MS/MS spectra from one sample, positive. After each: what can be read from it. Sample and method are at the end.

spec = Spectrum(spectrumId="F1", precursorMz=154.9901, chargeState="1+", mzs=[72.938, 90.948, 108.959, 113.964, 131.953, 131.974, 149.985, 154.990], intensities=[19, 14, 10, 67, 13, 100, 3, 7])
Likely inorganic or metal-containing ion. (p = 0.80). RT 3.6 min.

spec = Spectrum(spectrumId="F2", precursorMz=217.1071, chargeState="1+", mzs=[83.050, 111.044, 129.055, 155.070, 171.117, 173.081, 189.091, 193.947, 193.964, 194.944, 199.075, 199.097, 211.958, 217.106], intensities=[8, 12, 12, 95, 4, 16, 4, 18, 5, 11, 5, 8, 4, 100], ion=["C5H7O+ loss of C5H10O4", "C6H7O2+ loss of C4H10O3", "C6H9O3+ loss of C4H8O2", "C8H11O3+ loss of C2H6O2", "", "C8H13O4+ loss of C2H4O", "", "", "", "", "", "C10H15O4+ loss of H2O", "", "C10H17O5+ (precursor)"])
Likely formula C10H16O5 ([M+H]+, ion C10H17O5+). (p = 0.85). RT 3.6 min.
Ranked candidates: Lactone G (AA-DEG), O=C1CCCCC(=O)OCCOCCO1 as [M+H]+ 0.30 | bis(2-hydroxyethyl) hexanedioate, O=C(CCCCC(=O)OCCO)OCCO as [M+H-H2O]+ 0.20 | none of these 0.50

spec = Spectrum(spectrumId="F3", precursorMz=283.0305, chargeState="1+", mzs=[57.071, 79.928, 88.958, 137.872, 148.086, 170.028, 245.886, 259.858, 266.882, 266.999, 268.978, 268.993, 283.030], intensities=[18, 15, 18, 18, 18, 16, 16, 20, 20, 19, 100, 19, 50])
Likely inorganic or metal-containing ion. (p = 0.65). RT 3.7 min.

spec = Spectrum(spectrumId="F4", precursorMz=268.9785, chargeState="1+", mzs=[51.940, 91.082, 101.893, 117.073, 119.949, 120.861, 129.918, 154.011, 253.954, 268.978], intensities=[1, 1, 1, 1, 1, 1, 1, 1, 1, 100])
Likely inorganic or metal-containing ion. (p = 0.65). RT 3.8 min.

spec = Spectrum(spectrumId="F5", precursorMz=283.1265, chargeState="1+", mzs=[93.992, 97.104, 152.032, 154.084, 170.043, 238.105, 242.971, 247.106, 265.116, 266.100, 267.000, 268.979, 283.127], intensities=[3, 3, 49, 32, 9, 7, 2, 6, 27, 3, 8, 25, 100], ion=["C4NO2+ loss of C7H20NNaO3", "", "C5H7NNaO3+ loss of C6H13NO2", "C6H13NNaO2+ loss of C5H7NO3", "C5H9NNaO4+ loss of C6H11NO", "C10H17NNaO4+ loss of CH3NO", "", "", "C11H18N2NaO4+ loss of H2O", "", "", "", "C11H20N2NaO5+ (precursor)"])
Tentatively gamma-Glutamylleucine, CC(C)CC(NC(=O)CCC(N)C(=O)O)C(=O)O or a related isomer (C11H20N2O5, [M+Na]+). Likely class: Carboxylic acids and derivatives. (p = 0.52). RT 3.8 min.
Ranked candidates for C11H20N2O5 [M+Na]+: gamma-Glutamylleucine, CC(C)CC(NC(=O)CCC(N)C(=O)O)C(=O)O 0.07 | gamma-Glu-Ile, CCC(C)C(NC(=O)CCC(N)C(=O)O)C(=O)O 0.05 | none of these 0.88

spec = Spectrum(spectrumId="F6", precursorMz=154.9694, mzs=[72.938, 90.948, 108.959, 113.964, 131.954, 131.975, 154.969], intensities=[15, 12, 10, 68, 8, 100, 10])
Likely inorganic or metal-containing ion. (p = 0.80). RT 4.0 min.

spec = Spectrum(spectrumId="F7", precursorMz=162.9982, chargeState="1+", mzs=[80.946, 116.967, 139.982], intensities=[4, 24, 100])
Likely inorganic or metal-containing ion. (p = 0.80). RT 4.1 min.

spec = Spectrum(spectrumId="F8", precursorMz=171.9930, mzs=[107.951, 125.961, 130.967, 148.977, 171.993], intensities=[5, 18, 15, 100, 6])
Likely inorganic or metal-containing ion. (p = 0.80). RT 4.2 min.

spec = Spectrum(spectrumId="F9", precursorMz=217.1073, chargeState="1+", mzs=[55.055, 83.050, 101.060, 111.045, 127.076, 129.055, 155.070, 157.076, 173.081, 193.947, 194.944, 199.096, 206.937, 217.107], intensities=[4, 10, 4, 14, 5, 11, 100, 9, 13, 24, 8, 5, 4, 83], ion=["C4H7+ loss of C6H10O5", "C5H7O+ loss of C5H10O4", "C5H9O2+ loss of C5H8O3", "C6H7O2+ loss of C4H10O3", "C7H11O2+ loss of C3H6O3", "C6H9O3+ loss of C4H8O2", "C8H11O3+ loss of C2H6O2", "", "C8H13O4+ loss of C2H4O", "", "", "", "", "C10H17O5+ (precursor)"])
Likely formula C10H16O5 ([M+H]+, ion C10H17O5+). (p = 0.84). RT 4.2 min.
Ranked candidates: Lactone G (AA-DEG), O=C1CCCCC(=O)OCCOCCO1 as [M+H]+ 0.30 | bis(2-hydroxyethyl) hexanedioate, O=C(CCCCC(=O)OCCO)OCCO as [M+H-H2O]+ 0.20 | none of these 0.50

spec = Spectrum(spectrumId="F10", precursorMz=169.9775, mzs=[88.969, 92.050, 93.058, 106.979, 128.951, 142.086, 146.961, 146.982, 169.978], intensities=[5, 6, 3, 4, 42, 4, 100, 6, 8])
Likely inorganic or metal-containing ion. (p = 0.80). RT 4.2 min.

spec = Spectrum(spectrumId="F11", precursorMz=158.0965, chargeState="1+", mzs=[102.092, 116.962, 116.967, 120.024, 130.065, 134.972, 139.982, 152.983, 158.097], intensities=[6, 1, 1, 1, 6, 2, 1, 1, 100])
Best ion formula, uncertain: C11H12N+. RT 4.2 min.

spec = Spectrum(spectrumId="F12", precursorMz=199.1806, chargeState="1+", mzs=[52.998, 54.032, 74.097, 100.076, 117.122, 143.085, 157.990, 171.081, 171.117, 174.985, 175.984, 176.000, 199.181], intensities=[4, 5, 76, 28, 6, 6, 6, 6, 5, 8, 14, 8, 100], ion=["", "", "C4H12N+ loss of C7H11NO", "C5H10NO+ loss of C6H13N", "", "", "", "", "", "", "", "", "C11H23N2O+ (precursor)"])
Likely formula C11H22N2O ([M+H]+, ion C11H23N2O+). This scan alone may not settle the call. (p = 0.78). RT 4.3 min.
Ranked candidates for C11H22N2O [M+H]+: 3-cyclohexyl-1,1-diethylurea, CCN(CC)C(=O)NC1CCCCC1 0.12 | none of these 0.88

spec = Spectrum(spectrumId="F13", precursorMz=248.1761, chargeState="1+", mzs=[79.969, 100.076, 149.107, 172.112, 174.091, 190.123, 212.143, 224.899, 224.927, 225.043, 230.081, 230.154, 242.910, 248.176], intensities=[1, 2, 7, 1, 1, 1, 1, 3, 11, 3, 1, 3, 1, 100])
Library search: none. No formula scored well. Low-mass fragments fit 172.112 C12H14N+, 149.107 C9H13N2+, 100.076 C5H10NO+. RT 4.4 min.

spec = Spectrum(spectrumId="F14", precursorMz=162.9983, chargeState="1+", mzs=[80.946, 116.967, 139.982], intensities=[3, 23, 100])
Likely inorganic or metal-containing ion. (p = 0.80). RT 4.6 min.

spec = Spectrum(spectrumId="F15", precursorMz=199.1806, chargeState="1+", mzs=[54.022, 63.984, 65.947, 74.097, 100.076, 114.118, 143.085, 157.990, 171.117, 174.984, 175.985, 176.001, 194.956, 199.180], intensities=[6, 5, 5, 77, 33, 5, 7, 7, 9, 9, 11, 10, 7, 100], ion=["", "", "", "C4H12N+ loss of C7H11NO", "C5H10NO+ loss of C6H13N", "", "", "", "", "", "", "", "", "C11H23N2O+ (precursor)"])
Likely formula C11H22N2O ([M+H]+, ion C11H23N2O+). (p = 0.73). RT 4.6 min.
Ranked candidates for C11H22N2O [M+H]+: 3-cyclohexyl-1,1-diethylurea, CCN(CC)C(=O)NC1CCCCC1 0.35 | none of these 0.65

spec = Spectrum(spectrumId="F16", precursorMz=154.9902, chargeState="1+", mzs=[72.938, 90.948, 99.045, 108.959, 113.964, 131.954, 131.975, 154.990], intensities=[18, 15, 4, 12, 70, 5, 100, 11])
Likely inorganic or metal-containing ion. (p = 0.80). RT 4.7 min.

spec = Spectrum(spectrumId="F17", precursorMz=305.1497, chargeState="1+", mzs=[50.961, 93.914, 103.130, 133.989, 134.992, 141.106, 189.122, 202.063, 245.128, 256.209, 273.124, 287.175, 303.340, 305.151], intensities=[4, 5, 5, 5, 5, 5, 5, 5, 32, 4, 100, 5, 13, 71], ion=["", "", "", "", "", "", "", "", "", "", "C15H17N2O3+ loss of CH4O", "", "", "C16H21N2O4+ (precursor)"])
[M+H]+ of C16H20N2O4, probably Tomaymycin, CC=C1CC2C(OC)Nc3cc(O)c(OC)cc3C(=O)N2C1. (p = 0.70). RT 5.0 min.
Ranked candidates for C16H20N2O4 [M+H]+: Tomaymycin, CC=C1CC2C(OC)Nc3cc(O)c(OC)cc3C(=O)N2C1 0.70 | none of these 0.30

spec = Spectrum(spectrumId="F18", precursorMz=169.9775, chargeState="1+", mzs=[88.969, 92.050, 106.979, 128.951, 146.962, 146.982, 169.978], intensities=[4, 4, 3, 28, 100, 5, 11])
Likely inorganic or metal-containing ion. (p = 0.80). RT 5.1 min.

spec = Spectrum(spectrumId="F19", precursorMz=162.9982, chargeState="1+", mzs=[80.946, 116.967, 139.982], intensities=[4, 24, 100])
Likely inorganic or metal-containing ion. (p = 0.80). RT 5.2 min.

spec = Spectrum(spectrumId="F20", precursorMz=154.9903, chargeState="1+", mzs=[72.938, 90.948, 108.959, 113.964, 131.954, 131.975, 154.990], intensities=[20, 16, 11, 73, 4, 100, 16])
Likely inorganic or metal-containing ion. (p = 0.80). RT 5.6 min.

spec = Spectrum(spectrumId="F21", precursorMz=194.1178, chargeState="1+", mzs=[58.066, 135.044, 138.091, 152.071, 166.086, 166.122, 171.014, 176.071, 176.107, 176.143, 184.097, 194.118], intensities=[4, 18, 1, 1, 1, 2, 1, 1, 1, 1, 1, 100], ion=["C3H8N+ loss of C8H8O2", "C8H7O2+ loss of C3H9N", "C8H12NO+ loss of C3H4O", "", "", "C10H16NO+ loss of CO", "", "", "C11H14NO+ loss of H2O", "", "", "C11H16NO2+ (precursor)"])
Tentatively (4-carboxyphenyl)methyl-trimethylazanium, C[N+](C)(C)Cc1ccc(C(=O)O)cc1 or a related isomer (C11H16NO2, [M]+). (p = 0.52). RT 5.7 min.
Ranked candidates for C11H16NO2 [M]+: (4-carboxyphenyl)methyl-trimethylazanium, C[N+](C)(C)Cc1ccc(C(=O)O)cc1 0.33 | (3-carboxyphenyl)methyl-trimethylazanium, C[N+](C)(C)Cc1cccc(C(=O)O)c1 0.06 | none of these 0.61

spec = Spectrum(spectrumId="F22", precursorMz=305.1499, chargeState="1+", mzs=[161.107, 213.102, 219.888, 242.178, 243.186, 245.129, 259.144, 259.182, 272.152, 273.122, 287.139, 287.175, 303.335, 305.151], intensities=[5, 5, 14, 7, 6, 40, 9, 5, 5, 14, 90, 14, 19, 100], ion=["C10H13N2+ loss of C6H8O4", "C13H13N2O+ loss of C3H8O3", "", "", "", "C14H17N2O2+ loss of C2H4O2", "", "", "", "", "C16H19N2O3+ loss of H2O", "", "", "C16H21N2O4+ (precursor)"])
Likely formula C16H20N2O4 ([M+H]+, ion C16H21N2O4+). (p = 0.79). RT 5.8 min.

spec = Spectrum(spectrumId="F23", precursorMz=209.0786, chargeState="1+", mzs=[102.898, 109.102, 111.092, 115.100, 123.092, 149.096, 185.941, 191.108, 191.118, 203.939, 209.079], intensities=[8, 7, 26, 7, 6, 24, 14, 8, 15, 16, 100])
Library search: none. No formula scored well. Low-mass fragments fit 109.102 C8H13+. RT 5.8 min.

spec = Spectrum(spectrumId="F24", precursorMz=275.1604, chargeState="1+", mzs=[67.055, 86.097, 109.102, 119.086, 146.117, 155.106, 173.117, 201.127, 206.117, 215.082, 233.092, 243.113, 247.108, 257.128], intensities=[15, 14, 56, 8, 21, 20, 100, 8, 8, 49, 27, 8, 8, 13], ion=["C5H7+", "C5H12N+ loss of C7H11NO5", "C8H13+ loss of C4H10N2O5", "C9H11+ loss of C3H12N2O5", "C7H16NO2+ loss of C5H7NO3", "C9H15O2+ loss of C3H8N2O3", "C9H17O3+ loss of C3H6N2O2", "", "", "", "", "", "", ""])
Best ion formula, uncertain: C12H23N2O5+. This scan alone may not settle the call. (p = 0.74). RT 5.9 min.

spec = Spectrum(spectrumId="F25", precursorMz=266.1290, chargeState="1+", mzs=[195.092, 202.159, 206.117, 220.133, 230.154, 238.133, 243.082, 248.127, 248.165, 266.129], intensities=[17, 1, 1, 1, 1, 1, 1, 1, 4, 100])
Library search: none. Formula candidates: C16H16N3O+ 0.56. If right, neutral C16H15N3O, [M+H]+. RT 5.9 min.

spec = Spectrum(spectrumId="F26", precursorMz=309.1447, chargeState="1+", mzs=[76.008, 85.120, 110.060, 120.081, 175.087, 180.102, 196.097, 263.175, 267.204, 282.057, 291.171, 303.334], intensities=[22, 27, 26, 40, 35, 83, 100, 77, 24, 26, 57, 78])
Best ion formula, uncertain: C15H21N2O5+. This scan alone may not settle the call. RT 6.1 min.

spec = Spectrum(spectrumId="F27", precursorMz=241.1913, chargeState="1+", mzs=[101.108, 112.040, 123.081, 140.071, 141.091, 193.029, 223.087, 223.180, 241.191], intensities=[18, 3, 2, 52, 3, 3, 5, 4, 100], ion=["C5H13N2+ loss of C8H12O2", "C5H6NO2+ loss of C8H19N", "C8H11O+ loss of C5H14N2O", "C7H10NO2+ loss of C6H15N", "C8H13O2+ loss of C5H12N2", "", "", "", "C13H25N2O2+ (precursor)"])
Best ion formula, uncertain: C13H25N2O2+. (p = 0.81). RT 6.1 min.

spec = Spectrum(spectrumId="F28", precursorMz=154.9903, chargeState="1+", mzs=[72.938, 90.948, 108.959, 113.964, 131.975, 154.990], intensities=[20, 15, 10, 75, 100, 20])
Likely inorganic or metal-containing ion. (p = 0.80). RT 6.1 min.

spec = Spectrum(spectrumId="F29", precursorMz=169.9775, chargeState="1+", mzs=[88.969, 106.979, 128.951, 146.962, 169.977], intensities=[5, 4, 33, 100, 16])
Likely inorganic or metal-containing ion. (p = 0.80). RT 6.2 min.

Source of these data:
Listed for the study as a whole: Synechococcus, environmental samples
Instrument: Orbitrap QExactive HF
Study design: Interlaboratory comparison of LC-MS/MS analysis of marine dissolved organic matter and algal extracts. Samples include algal extract, a marine DOM mixture, and their mixtures at different ratios, with blanks and QC.
Preparation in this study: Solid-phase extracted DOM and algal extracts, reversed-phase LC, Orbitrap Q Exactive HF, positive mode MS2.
Material: algal extract
Title: DOM Interlab-LCMS 2021 - lab15
MassIVE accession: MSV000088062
